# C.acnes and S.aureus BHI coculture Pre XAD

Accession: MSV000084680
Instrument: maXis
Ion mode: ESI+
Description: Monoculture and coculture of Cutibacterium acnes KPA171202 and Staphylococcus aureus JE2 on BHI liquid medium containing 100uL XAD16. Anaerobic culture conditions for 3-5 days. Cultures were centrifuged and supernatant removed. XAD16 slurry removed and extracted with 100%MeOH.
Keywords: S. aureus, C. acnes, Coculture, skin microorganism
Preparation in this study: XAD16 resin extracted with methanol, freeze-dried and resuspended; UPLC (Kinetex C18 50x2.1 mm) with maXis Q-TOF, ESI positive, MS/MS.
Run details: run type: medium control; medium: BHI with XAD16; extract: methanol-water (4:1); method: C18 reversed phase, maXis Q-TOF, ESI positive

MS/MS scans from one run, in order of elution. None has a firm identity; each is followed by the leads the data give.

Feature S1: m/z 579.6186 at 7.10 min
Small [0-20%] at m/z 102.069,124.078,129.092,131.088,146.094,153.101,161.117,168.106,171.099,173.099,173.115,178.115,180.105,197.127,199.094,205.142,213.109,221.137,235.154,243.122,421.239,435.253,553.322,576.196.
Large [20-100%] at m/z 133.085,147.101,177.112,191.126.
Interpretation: By mass alone: 161.117 C8H17O3+, 133.085 C6H13O3+. No formula scored well. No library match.

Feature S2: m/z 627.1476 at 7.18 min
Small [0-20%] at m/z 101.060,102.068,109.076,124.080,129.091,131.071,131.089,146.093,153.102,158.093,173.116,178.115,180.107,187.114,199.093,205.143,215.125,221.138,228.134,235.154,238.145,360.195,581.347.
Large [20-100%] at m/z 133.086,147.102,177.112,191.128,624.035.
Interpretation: By mass alone: 153.102 C8H13N2O+, 147.102 C7H15O3+, 133.086 C6H13O3+, 131.071 C6H11O3+, 129.091 C7H13O2+, 109.076 C6H9N2+, 101.060 C5H9O2+. No formula scored well. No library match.

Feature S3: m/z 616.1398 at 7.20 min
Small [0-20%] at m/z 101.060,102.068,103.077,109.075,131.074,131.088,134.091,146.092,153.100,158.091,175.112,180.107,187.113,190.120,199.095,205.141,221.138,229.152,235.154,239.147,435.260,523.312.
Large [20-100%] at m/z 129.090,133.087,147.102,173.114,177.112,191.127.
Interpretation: By mass alone: 147.102 C7H15O3+, 101.060 C5H9O2+. No formula scored well. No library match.

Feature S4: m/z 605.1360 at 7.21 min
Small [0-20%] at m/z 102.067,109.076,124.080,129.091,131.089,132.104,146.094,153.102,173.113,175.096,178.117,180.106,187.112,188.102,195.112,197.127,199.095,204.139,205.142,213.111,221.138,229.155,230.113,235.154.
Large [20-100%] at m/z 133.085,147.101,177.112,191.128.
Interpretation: By mass alone: 153.102 C8H13N2O+, 147.101 C7H15O3+, 129.091 C7H13O2+, 109.076 C6H9N2+. No formula scored well. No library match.

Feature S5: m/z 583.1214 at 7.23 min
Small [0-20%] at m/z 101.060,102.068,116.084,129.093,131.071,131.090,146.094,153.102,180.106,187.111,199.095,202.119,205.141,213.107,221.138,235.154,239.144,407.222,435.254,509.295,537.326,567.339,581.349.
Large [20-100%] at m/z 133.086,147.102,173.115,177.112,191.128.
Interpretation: By mass alone: 153.102 C8H13N2O+, 147.102 C7H15O3+, 133.086 C6H13O3+, 101.060 C5H9O2+. No formula scored well. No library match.

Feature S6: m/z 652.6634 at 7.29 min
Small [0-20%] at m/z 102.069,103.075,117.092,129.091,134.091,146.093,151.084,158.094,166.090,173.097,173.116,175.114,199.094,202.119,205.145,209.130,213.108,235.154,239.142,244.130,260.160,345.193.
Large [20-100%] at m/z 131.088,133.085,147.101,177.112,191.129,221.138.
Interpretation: By mass alone: 129.091 C7H13O2+, 103.075 C5H11O2+. No formula scored well. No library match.

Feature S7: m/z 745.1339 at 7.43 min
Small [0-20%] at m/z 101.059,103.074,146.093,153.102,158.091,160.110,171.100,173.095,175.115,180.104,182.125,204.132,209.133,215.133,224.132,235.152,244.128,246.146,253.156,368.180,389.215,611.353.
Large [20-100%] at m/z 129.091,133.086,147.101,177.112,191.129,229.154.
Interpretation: By mass alone: 158.091 C6H12N3O2+, 153.102 C8H13N2O+, 133.086 C6H13O3+, 129.091 C7H13O2+, 101.059 C5H9O2+. No formula scored well. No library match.

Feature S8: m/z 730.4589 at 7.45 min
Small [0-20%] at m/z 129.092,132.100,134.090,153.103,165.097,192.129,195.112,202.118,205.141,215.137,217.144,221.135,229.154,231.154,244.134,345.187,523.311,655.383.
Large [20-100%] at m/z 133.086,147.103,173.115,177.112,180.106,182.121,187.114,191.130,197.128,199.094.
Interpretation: By mass alone: 133.086 C6H13O3+. No formula scored well. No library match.
